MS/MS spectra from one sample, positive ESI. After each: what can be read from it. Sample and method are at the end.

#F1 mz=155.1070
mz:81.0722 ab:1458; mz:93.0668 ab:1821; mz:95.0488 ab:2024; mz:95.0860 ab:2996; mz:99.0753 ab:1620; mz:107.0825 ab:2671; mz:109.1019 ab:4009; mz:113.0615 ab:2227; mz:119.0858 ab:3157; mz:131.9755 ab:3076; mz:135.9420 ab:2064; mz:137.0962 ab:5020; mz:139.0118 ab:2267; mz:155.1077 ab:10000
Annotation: Ion C9H15O2+, likely [M+H]+ of C9H14O2; structure open. Observed at 3.7 min.

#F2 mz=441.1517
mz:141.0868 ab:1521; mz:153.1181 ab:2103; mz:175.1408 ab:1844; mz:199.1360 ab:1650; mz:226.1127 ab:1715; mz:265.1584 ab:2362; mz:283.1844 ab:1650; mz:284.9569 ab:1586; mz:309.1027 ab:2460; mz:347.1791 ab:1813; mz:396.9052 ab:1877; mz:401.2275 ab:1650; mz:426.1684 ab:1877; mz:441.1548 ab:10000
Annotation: Best ion formula, uncertain: C22H26NaO8+. This ion alone may not settle the call. Some main peaks are unassigned, so the spectrum may be mixed. Observed at 3.7 min.

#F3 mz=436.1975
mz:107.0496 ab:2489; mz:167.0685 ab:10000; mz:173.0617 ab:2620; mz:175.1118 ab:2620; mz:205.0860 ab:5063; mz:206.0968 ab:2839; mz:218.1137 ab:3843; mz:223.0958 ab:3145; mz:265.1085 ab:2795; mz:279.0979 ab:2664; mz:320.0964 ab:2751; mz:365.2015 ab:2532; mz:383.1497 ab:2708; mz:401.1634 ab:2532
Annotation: Best ion formula, uncertain: C22H30NO8+. Some main peaks are unassigned, so the spectrum may be mixed. Observed at 3.8 min.

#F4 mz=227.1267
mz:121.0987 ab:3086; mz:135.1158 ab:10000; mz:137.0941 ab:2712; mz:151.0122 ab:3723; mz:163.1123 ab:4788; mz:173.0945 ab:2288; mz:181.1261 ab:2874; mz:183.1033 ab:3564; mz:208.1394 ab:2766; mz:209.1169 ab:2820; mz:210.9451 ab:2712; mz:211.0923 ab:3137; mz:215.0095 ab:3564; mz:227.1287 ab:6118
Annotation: Composition C12H19O4+; not identified further. This scan alone may not settle the call. Observed at 3.8 min.

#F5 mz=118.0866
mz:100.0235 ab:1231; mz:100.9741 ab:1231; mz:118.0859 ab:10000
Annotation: Best ion formula, uncertain: C5H12NO2+. Observed at 3.8 min.

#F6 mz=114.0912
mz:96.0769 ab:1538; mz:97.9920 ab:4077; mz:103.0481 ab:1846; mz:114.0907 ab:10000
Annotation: Best ion formula, uncertain: C6H12NO+. Observed at 3.9 min.

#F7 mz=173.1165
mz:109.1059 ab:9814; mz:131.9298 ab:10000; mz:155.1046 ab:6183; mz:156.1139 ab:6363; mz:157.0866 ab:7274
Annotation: Composition C9H17O3+; not identified further. This scan alone may not settle the call. Observed at 3.9 min.

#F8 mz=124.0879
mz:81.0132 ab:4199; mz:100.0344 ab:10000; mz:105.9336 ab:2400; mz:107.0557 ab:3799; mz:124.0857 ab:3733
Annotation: Best ion formula, uncertain: C6H10N3+. This scan alone may not settle the call. Some main peaks are unassigned, so the spectrum may be mixed. Observed at 3.9 min.

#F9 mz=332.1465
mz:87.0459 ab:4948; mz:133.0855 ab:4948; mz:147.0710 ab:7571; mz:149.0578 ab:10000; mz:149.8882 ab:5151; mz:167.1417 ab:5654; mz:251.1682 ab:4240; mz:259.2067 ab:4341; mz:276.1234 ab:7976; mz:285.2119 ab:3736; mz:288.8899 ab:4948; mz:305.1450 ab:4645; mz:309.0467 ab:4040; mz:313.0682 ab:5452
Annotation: Best ion formula, uncertain: C18H22NO5+. This scan alone may not settle the call. Some main peaks are unassigned, so the spectrum may be mixed. Observed at 4.1 min.

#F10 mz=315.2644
mz:140.1133 ab:480; mz:155.1463 ab:1028; mz:197.0097 ab:440; mz:212.2005 ab:10000 (C13H26NO+); mz:212.2363 ab:446 (C14H30N+); mz:213.2027 ab:2983; mz:313.1566 ab:697; mz:315.2624 ab:2700 (precursor)
Annotation: Composition C17H35N2O3+; not identified further. This scan alone may not settle the call. Estimated probability 0.97. Observed at 4.1 min.
Chance of each structure for C17H34N2O3 [M+H]+: 2-[3-(decanoylamino)propyl-dimethylazaniumyl]acetate, CCCCCCCCCC(=O)NCCC[N+](C)(C)CC(=O)[O-]: 0.48; none of these: 0.52

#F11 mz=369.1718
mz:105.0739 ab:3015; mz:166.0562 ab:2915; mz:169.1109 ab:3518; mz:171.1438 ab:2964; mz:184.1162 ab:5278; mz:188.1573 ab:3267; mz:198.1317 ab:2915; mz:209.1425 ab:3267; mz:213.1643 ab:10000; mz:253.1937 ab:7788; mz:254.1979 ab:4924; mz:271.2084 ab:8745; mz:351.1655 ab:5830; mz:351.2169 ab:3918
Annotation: Best ion formula, uncertain: C19H29O5S+. Some main peaks are unassigned, so the spectrum may be mixed. Observed at 4.2 min.

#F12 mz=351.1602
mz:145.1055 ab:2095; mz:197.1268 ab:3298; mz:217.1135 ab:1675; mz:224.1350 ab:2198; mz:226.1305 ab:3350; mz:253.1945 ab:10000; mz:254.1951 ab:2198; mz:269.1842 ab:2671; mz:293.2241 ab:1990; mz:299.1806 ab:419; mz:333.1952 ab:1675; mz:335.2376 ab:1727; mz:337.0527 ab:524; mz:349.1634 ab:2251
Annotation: Best ion formula, uncertain: C19H27O4S+. This scan alone may not settle the call. Some main peaks are unassigned, so the spectrum may be mixed. Observed at 4.2 min.

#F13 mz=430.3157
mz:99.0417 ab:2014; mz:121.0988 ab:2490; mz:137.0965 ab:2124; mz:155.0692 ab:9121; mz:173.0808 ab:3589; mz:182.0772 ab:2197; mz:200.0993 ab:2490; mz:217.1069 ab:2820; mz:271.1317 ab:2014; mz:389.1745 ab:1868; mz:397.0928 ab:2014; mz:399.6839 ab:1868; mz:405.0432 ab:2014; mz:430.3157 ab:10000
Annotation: Best ion formula, uncertain: C23H44NO6+. Observed at 4.2 min.

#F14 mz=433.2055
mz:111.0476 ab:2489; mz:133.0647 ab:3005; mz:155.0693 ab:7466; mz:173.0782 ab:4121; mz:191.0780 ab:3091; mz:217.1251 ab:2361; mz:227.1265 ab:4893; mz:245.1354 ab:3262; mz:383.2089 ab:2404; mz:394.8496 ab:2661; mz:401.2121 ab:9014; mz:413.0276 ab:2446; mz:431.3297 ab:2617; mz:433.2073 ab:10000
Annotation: Composition C20H33O10+; not identified further. This scan alone may not settle the call. Some main peaks are unassigned, so the spectrum may be mixed. Observed at 4.2 min.

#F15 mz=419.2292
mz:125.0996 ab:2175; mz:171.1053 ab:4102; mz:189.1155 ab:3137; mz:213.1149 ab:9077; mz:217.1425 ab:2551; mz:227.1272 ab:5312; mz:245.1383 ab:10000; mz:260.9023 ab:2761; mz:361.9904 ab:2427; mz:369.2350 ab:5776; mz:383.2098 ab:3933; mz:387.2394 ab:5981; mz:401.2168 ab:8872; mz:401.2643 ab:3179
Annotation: Neutral losses: H2O to 401.2168, 2 H2O to 383.2098. Formula candidates: C21H31N4O5+ (66% of fragment height). Observed at 4.2 min.

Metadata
Species: Homo sapiens
MS platform: maXis
Study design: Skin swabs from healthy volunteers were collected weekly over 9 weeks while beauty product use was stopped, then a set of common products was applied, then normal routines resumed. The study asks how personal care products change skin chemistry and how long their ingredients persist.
Time: week 0.5
Clinical group: healthy
Method: C18 positive ESI, maXis Q-TOF
Material: skin swab, Armpit
Treatment: personal products before study
Title: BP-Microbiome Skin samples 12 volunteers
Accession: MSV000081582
